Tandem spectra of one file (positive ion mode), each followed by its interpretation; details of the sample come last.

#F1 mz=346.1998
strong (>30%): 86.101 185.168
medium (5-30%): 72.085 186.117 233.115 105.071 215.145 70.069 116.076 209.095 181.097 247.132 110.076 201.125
The ion is C15H28N3O6+. A better scan would help confirm this. Some main peaks are unassigned, so the spectrum may be mixed. Retention 83 s.

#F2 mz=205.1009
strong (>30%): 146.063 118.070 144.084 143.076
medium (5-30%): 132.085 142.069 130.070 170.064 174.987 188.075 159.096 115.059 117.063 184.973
Ion C11H13N2O2+, likely [M+H]+ of C11H12N2O2; structure open. Some main peaks are unassigned, so the spectrum may be mixed. Retention 93 s.

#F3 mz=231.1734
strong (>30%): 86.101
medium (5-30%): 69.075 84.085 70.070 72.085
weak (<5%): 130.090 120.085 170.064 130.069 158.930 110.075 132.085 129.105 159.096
Tentative composition C11H23N2O3+. This spectrum alone may not be enough to confirm it. Some main peaks are unassigned, so the spectrum may be mixed. Retention 90 s.

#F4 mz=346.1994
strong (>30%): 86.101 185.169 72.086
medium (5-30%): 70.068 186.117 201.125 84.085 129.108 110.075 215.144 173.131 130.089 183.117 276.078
The ion is C15H28N3O6+. A better scan would help confirm this. Some main peaks are unassigned, so the spectrum may be mixed. Retention 76 s.

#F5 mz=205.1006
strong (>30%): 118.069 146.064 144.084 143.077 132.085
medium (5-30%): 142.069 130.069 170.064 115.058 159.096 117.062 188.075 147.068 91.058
Ion C11H13N2O2+, likely [M+H]+ of C11H12N2O2; structure open. Some main peaks are unassigned, so the spectrum may be mixed. Retention 95 s.

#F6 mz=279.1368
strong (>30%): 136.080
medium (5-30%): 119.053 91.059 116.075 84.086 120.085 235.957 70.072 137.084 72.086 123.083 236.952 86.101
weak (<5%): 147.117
Tentative composition C14H19N2O4+. A better scan would help confirm this. Some main peaks are unassigned, so the spectrum may be mixed. Retention 91 s.

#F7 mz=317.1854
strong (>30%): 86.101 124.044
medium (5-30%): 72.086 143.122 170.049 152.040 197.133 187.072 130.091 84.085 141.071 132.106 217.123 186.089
Tentative composition C13H25N4O5+. This spectrum alone may not be enough to confirm it. Some main peaks are unassigned, so the spectrum may be mixed. Retention 80 s.

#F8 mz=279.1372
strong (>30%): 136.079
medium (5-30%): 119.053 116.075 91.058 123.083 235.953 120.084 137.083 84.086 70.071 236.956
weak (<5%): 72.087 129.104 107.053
Tentative composition C14H19N2O4+. A better scan would help confirm this. Some main peaks are unassigned, so the spectrum may be mixed. Retention 93 s.

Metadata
Organism or sample type: Mus musculus
Acquired on: impact
Treatment: Trypanosoma cruzi infection (CL+Luc)
Infection phase: post
Material: feces
Extract: 50% methanol
Latitude and longitude as deposited: 32.84 N, 117.26 W
Health: Chagas disease (infected)
Time: day 17 post-infection
Method: LC-MS C18 positive ESI, maXis Impact
Accession: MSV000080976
